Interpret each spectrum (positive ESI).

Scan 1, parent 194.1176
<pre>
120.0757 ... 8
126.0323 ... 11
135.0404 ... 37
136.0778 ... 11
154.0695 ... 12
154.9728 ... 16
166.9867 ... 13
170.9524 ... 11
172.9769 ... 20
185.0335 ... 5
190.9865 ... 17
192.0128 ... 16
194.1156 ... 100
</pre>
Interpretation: Best ion formula, uncertain: C11H16NO2+. Elutes at 127 s.

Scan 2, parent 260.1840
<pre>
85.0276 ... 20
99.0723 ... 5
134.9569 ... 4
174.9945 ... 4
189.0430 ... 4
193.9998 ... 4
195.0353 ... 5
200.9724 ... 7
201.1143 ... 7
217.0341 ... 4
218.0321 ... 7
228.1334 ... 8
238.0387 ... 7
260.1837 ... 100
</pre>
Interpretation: Ion formula C13H26NO4+; adduct and structure open. A better scan would help confirm this. Elutes at 133 s.

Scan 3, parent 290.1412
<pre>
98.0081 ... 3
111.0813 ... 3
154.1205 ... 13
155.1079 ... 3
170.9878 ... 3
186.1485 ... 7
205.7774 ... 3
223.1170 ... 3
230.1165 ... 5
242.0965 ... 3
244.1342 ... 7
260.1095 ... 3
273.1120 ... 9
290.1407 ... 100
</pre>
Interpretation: Neutral losses: CH2O2 to 244.1342. Low-mass fragments fit 111.0813 C7H11O+. No formula scored well. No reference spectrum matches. Elutes at 147 s.

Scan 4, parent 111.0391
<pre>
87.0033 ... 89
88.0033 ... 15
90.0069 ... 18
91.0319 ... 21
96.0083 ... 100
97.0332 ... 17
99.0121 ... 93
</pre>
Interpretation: Neutral losses: HF to 91.0319. No formula scored well. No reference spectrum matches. Elutes at 127 s.

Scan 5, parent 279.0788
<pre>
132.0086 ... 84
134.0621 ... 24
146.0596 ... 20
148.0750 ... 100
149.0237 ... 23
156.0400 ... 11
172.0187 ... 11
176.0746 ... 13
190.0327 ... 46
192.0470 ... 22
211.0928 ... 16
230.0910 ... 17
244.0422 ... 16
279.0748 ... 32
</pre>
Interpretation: Likely O=C(O)C1CSC(Cc2c[nH]c3ccc(O)cc23)N1 (C13H14N2O3S, [M+H]+). Elutes at 111 s.
Candidates for C13H14N2O3S [M+H]+, with the chance of each: 70% O=C(O)C1CSC(Cc2c[nH]c3ccc(O)cc23)N1; 30% none of these
Peak assignments: 146.0596 = C9H8NO+ from *Cc1c[nH]c2ccc(O)cc12; 148.0750 = C9H10NO+ from *Cc1c[nH]c2ccc(O)cc12; 149.0237 = C8H5O3+; 190.0327 = C10H8NOS+ loss of C3H7NO2; 192.0470 = C10H10NOS+ loss of C3H5NO2; 244.0422 = C13H10NO2S+ loss of H2O + NH3

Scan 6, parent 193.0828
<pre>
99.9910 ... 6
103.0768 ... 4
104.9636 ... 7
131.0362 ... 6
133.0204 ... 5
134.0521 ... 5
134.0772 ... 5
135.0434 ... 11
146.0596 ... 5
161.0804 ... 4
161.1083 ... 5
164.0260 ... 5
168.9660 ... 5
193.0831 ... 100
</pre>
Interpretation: Ion formula C9H14NaO3+; adduct and structure open. This ion alone may not settle the call. Elutes at 131 s.

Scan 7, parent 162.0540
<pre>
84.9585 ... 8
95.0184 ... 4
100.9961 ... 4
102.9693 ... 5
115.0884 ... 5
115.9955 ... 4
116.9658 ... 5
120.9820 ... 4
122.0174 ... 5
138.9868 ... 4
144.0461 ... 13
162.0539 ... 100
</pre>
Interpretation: Best ion formula, uncertain: C9H8NO2+. A better scan would help confirm this. Elutes at 126 s.

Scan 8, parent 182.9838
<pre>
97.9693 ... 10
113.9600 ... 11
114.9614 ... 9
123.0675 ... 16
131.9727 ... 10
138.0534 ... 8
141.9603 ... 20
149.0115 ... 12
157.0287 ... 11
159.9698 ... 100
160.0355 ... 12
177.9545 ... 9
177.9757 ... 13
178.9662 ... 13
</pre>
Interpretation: Likely inorganic or metal-containing ion. A better scan would help confirm this. Elutes at 118 s.

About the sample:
MS platform: maXis
Study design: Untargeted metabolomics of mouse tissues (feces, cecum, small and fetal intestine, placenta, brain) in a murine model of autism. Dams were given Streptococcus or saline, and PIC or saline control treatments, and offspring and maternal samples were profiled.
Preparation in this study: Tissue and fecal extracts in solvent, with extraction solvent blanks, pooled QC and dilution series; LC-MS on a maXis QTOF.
Run type: pooled QC
Dataset: CalTech murine model autism study
